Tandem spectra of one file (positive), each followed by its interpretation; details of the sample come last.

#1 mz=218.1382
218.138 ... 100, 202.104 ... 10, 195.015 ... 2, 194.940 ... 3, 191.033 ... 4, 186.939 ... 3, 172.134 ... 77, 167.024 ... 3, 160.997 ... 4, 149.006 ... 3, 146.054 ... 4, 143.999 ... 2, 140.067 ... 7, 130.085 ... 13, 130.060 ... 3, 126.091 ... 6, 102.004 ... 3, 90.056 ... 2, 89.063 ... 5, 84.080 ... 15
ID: Composition C10H20NO4+; not identified further. Observed at 100 s.

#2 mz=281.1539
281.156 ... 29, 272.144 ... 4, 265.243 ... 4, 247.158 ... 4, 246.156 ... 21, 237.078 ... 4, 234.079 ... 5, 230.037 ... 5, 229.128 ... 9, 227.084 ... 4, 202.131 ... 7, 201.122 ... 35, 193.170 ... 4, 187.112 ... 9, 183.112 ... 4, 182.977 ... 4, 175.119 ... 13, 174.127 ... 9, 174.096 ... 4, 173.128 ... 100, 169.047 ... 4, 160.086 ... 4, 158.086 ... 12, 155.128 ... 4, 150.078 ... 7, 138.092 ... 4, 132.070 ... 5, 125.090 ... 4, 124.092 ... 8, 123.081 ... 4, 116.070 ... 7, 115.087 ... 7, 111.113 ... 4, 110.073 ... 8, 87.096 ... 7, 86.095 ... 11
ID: By mass alone: 174.127 C12H16N+, 116.070 C5H10NO2+, 115.087 C5H11N2O+. Observed at 100 s.

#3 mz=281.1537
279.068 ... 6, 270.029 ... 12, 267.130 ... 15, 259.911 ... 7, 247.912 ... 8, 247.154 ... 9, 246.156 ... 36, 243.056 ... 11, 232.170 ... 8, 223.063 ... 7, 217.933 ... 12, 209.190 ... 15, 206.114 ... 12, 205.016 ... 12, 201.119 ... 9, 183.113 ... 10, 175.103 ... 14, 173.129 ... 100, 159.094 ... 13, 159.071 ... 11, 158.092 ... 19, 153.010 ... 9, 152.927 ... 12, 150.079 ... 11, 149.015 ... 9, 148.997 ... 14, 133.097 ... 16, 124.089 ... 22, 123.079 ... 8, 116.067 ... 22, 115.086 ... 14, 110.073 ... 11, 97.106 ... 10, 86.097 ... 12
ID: By mass alone: 115.086 C5H11N2O+, 86.097 C5H12N+. Observed at 102 s.

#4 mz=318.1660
318.164 ... 55 [precursor], 316.223 ... 5, 308.996 ... 7, 307.962 ... 7, 301.139 ... 5 [C13H21N2O6+ loss of NH3], 300.160 ... 12, 289.912 ... 5, 289.089 ... 8, 278.050 ... 6, 276.067 ... 5, 272.165 ... 5, 271.165 ... 6, 243.013 ... 12, 230.123 ... 5, 230.084 ... 6, 229.118 ... 100 [C10H17N2O4+ loss of C3H7NO2], 229.025 ... 5, 208.993 ... 5, 205.081 ... 70 [C7H13N2O5+], 203.970 ... 7, 201.124 ... 40 [C9H17N2O3+], 189.094 ... 5, 188.052 ... 5, 187.072 ... 33 [C10H9N3O+•], 184.103 ... 5, 183.117 ... 13, 178.978 ... 8, 166.101 ... 7, 155.078 ... 5, 154.082 ... 14 [C3H12N3O4+], 148.992 ... 5, 127.108 ... 6, 124.037 ... 5, 86.096 ... 59 [C5H12N+], 86.073 ... 7, 84.078 ... 6
ID: C13H24N3O6+; most likely C13H23N3O6 as [M+H]+. No structure assigned. Observed at 102 s.
Chance of each structure for C13H23N3O6 [M+H]+: Leu-Asp-Ala, CC(C)CC(N)C(=O)NC(CC(=O)O)C(=O)NC(C)C(=O)O 0.20 | Ile-Asp-Ala, CCC(C)C(N)C(=O)NC(CC(=O)O)C(=O)NC(C)C(=O)O 0.11 | COC(=O)CNC(=O)C(CC(=O)O)NC(=O)C(N)CC(C)C (in silico) 0.04 | something else 0.65

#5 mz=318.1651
318.167 ... 62 [precursor], 316.006 ... 3, 313.180 ... 3, 306.873 ... 5, 301.153 ... 4, 300.148 ... 12, 296.935 ... 4, 286.907 ... 3, 272.151 ... 3, 265.817 ... 6, 258.181 ... 6, 248.978 ... 4, 232.036 ... 4, 231.103 ... 4, 230.122 ... 17, 229.117 ... 100 [C10H17N2O4+ loss of C3H7NO2], 205.079 ... 72, 205.054 ... 4, 205.020 ... 4, 202.126 ... 11, 201.123 ... 26 [C9H17N2O3+], 183.113 ... 4, 181.037 ... 7, 174.079 ... 3, 174.052 ... 3, 171.068 ... 4, 169.063 ... 6 [C12H9O+], 159.077 ... 8, 157.131 ... 4, 149.056 ... 3, 115.035 ... 3, 86.096 ... 48 [C5H12N+]
ID: C13H24N3O6+; most likely C13H23N3O6 as [M+H]+. No structure assigned. Observed at 103 s.
Chance of each structure for C13H23N3O6 [M+H]+: Leu-Asp-Ala, CC(C)CC(N)C(=O)NC(CC(=O)O)C(=O)NC(C)C(=O)O 0.20 | Ile-Asp-Ala, CCC(C)C(N)C(=O)NC(CC(=O)O)C(=O)NC(C)C(=O)O 0.09 | Asp-Ile-Ala, CCC(C)C(NC(=O)C(N)CC(=O)O)C(=O)NC(C)C(=O)O 0.04 | COC(=O)CNC(=O)C(CC(=O)O)NC(=O)C(N)CC(C)C (in silico) 0.03 | something else 0.64

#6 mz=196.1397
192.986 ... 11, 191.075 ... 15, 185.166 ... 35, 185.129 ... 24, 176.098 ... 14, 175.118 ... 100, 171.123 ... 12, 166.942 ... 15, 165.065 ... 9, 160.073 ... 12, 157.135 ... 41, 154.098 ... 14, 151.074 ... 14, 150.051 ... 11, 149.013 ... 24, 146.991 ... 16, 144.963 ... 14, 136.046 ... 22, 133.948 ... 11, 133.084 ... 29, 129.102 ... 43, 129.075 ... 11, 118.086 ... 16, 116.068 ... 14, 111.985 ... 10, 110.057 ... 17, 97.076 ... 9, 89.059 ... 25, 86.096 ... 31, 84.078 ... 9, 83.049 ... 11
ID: By mass alone: 86.096 C5H12N+. Commonly read as 86.096 (leucine or isoleucine immonium), though other structures fit. Observed at 103 s.

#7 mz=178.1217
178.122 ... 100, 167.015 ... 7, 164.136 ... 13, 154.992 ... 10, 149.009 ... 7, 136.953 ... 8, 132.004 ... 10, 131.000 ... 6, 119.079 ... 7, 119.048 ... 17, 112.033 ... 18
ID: Ion formula probably C11H16NO+. A better scan would help confirm this. Observed at 105 s.

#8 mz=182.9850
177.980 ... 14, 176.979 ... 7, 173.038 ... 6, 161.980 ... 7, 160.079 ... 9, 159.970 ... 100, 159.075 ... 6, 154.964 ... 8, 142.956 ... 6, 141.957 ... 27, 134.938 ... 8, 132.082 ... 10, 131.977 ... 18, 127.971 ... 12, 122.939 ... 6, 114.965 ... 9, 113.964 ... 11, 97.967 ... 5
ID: Likely inorganic or metal-containing ion. Observed at 106 s.

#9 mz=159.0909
159.091 ... 100 [precursor], 153.954 ... 2, 146.059 ... 2, 143.074 ... 3, 142.063 ... 13 [C10H8N+ loss of NH3], 140.050 ... 4, 135.938 ... 2, 133.084 ... 2, 132.081 ... 34 [C9H10N+ loss of HCN], 131.974 ... 3, 131.058 ... 2, 130.066 ... 13, 125.002 ... 6, 117.056 ... 4 [C8H7N+•], 116.976 ... 1, 115.054 ... 10 [C9H7+ loss of CH4N2], 106.993 ... 3, 83.051 ... 6, 76.038 ... 3
ID: C10H11N2+; most likely C10H10N2 as [M+H]+. No structure assigned. A better scan would help confirm this. Observed at 107 s.
Chance of each structure for C10H10N2 [M+H]+: 1,5-Naphthalenediamine, Nc1cccc2c(N)cccc12 0.26 | 2-methylidene-1H-quinolin-5-amine, C=C1C=Cc2c(N)cccc2N1 0.10 | naphthalene-2,7-diamine, Nc1ccc2ccc(N)cc2c1 0.04 | something else 0.60

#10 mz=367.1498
367.150 ... 59 [precursor], 365.201 ... 70, 365.054 ... 9, 364.709 ... 18, 356.198 ... 8, 350.138 ... 13, 349.140 ... 100 [C17H21N2O6+ loss of H2O], 341.855 ... 8, 332.112 ... 32 [C17H18NO6+ loss of H2O + NH3], 331.127 ... 11 [C17H19N2O5+ loss of 2 H2O], 323.069 ... 9, 309.163 ... 9, 308.165 ... 8, 279.067 ... 11, 276.120 ... 21, 261.061 ... 10 [C13H11NO5+•], 247.118 ... 8 [C11H19O6+], 232.142 ... 23, 230.093 ... 20 [C14H14O3+•], 229.096 ... 45 [C13H13N2O2+], 226.083 ... 11 [C11H14O5+•], 218.063 ... 9, 215.124 ... 9, 205.091 ... 10, 188.070 ... 62 [C11H10NO2+], 171.111 ... 11 [C8H15N2O2+], 168.078 ... 18 [C9H12O3+•], 156.082 ... 11, 154.107 ... 8, 146.061 ... 26, 144.077 ... 19, 132.083 ... 25, 130.063 ... 42, 116.069 ... 8 [C5H10NO2+], 100.051 ... 8, 86.093 ... 10
ID: Ion formula probably C17H23N2O7+. Observed at 107 s.
Chance of each structure for C17H22N2O7 [M+H]+: O=C(O)C(Cc1c[nH]c2ccccc12)NCC(=O)C(O)C(O)C(O)CO 0.15 | N-(1-Deoxy-1-fructosyl)tryptophan, O=C(O)C(Cc1c[nH]c2ccccc12)NCC1(O)OC(CO)C(O)C1O 0.12 | O=C(O)C(Cc1c[nH]c2ccccc12)NCC1(O)OCC(O)C(O)C1O 0.04 | O=C(O)C(Cc1c[nH]c2ccccc12)NC1(CO)OC(CO)C(O)C1O 0.04 | NC(Cc1c[nH]c2ccccc12)C(=O)C(=O)C(O)C(O)C(O)C(O)CO 0.03 | something else 0.62

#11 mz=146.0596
146.058 ... 100 [precursor], 144.075 ... 5, 129.938 ... 3, 122.017 ... 8, 119.068 ... 11, 118.064 ... 78 [C8H8N+ loss of CO], 118.037 ... 3, 117.992 ... 4, 117.058 ... 12, 107.050 ... 3 [C7H7O+ loss of C2HN], 92.050 ... 3, 85.038 ... 2
ID: Composition C9H8NO+; not identified further. A better scan would help confirm this. Observed at 108 s.

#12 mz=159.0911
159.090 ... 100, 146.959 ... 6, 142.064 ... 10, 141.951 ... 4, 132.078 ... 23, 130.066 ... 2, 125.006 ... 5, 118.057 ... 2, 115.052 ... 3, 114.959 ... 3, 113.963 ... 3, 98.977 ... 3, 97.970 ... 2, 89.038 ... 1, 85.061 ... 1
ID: C10H11N2+; most likely C10H10N2 as [M+H]+. No structure assigned. Observed at 108 s.

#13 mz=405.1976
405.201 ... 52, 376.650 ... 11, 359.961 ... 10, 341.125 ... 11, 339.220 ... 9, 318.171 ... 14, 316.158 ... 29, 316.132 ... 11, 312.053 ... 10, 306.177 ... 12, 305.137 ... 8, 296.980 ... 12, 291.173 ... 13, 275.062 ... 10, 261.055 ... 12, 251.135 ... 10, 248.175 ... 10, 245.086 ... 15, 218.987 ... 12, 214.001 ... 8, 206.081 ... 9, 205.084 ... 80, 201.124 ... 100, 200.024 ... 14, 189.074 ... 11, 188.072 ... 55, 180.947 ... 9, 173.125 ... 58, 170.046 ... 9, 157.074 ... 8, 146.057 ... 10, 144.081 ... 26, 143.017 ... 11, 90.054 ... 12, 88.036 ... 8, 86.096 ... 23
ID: By mass alone: 144.081 C10H10N+, 90.054 C3H8NO2+, 86.096 C5H12N+. Commonly read as 86.096 (leucine or isoleucine immonium), though other structures fit. Observed at 109 s.

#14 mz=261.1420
261.142 ... 100 [precursor], 259.140 ... 2, 252.054 ... 2, 244.120 ... 13, 238.976 ... 2, 219.075 ... 2, 215.143 ... 2, 215.111 ... 2, 215.032 ... 2, 208.081 ... 2, 207.111 ... 1 [C11H15N2O2+ loss of 3 H2O], 199.117 ... 2, 198.138 ... 2, 198.111 ... 3 [C10H16NO3+ loss of CH5NO2], 195.087 ... 2, 193.054 ... 2, 191.025 ... 2, 178.936 ... 2, 170.983 ... 2, 170.938 ... 2, 168.943 ... 2, 148.053 ... 2, 142.048 ... 2 [C6H8NO3+], 133.103 ... 6, 132.100 ... 35 [C6H14NO2+], 130.090 ... 1, 130.054 ... 4, 86.096 ... 23 [C5H12N+], 84.041 ... 8
ID: [M+H]+ of C11H20N2O5; a weak lead is gamma-Glutamylleucine, CC(C)CC(NC(=O)CCC(N)C(=O)O)C(=O)O or something close to it. A better scan would help confirm this. Observed at 111 s.
Chance of each structure for C11H20N2O5 [M+H]+: gamma-Glu-Ile, CCC(C)C(NC(=O)CCC(N)C(=O)O)C(=O)O 0.25 | gamma-Glutamylleucine, CC(C)CC(NC(=O)CCC(N)C(=O)O)C(=O)O 0.23 | 2-[[(4S)-4-amino-4-carboxybutanoyl]amino]hexanoic acid, CCCCC(NC(=O)CCC(N)C(=O)O)C(=O)O 0.06 | something else 0.46

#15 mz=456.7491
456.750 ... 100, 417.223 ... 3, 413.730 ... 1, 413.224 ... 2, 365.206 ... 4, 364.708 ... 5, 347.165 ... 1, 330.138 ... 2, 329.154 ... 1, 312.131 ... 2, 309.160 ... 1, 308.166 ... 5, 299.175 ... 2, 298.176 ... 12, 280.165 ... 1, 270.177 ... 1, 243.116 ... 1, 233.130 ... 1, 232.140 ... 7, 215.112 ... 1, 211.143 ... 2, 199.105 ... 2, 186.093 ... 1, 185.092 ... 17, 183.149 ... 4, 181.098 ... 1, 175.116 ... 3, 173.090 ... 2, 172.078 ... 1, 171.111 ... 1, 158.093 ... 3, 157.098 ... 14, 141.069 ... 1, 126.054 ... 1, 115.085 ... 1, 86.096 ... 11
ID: By mass alone: 141.069 C11H9+, 115.085 C5H11N2O+, 86.096 C5H12N+. Commonly read as 86.096 (leucine or isoleucine immonium), though other structures fit. Observed at 113 s.

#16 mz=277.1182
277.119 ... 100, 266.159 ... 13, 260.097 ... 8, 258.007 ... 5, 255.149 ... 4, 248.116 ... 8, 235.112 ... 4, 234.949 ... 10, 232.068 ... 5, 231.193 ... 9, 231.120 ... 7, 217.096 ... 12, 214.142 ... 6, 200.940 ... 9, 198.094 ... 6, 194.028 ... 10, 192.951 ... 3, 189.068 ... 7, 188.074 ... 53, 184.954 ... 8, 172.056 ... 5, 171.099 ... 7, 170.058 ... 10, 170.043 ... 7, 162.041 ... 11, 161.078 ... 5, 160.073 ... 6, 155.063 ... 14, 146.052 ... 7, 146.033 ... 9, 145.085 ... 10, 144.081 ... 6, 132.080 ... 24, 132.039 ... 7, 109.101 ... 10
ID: C14H17N2O4+; most likely C14H16N2O4 as [M+H]+. No structure assigned. Observed at 113 s.

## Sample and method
Source: Mus musculus
MS platform: maXis
Health: autism spectrum disorder model
Study: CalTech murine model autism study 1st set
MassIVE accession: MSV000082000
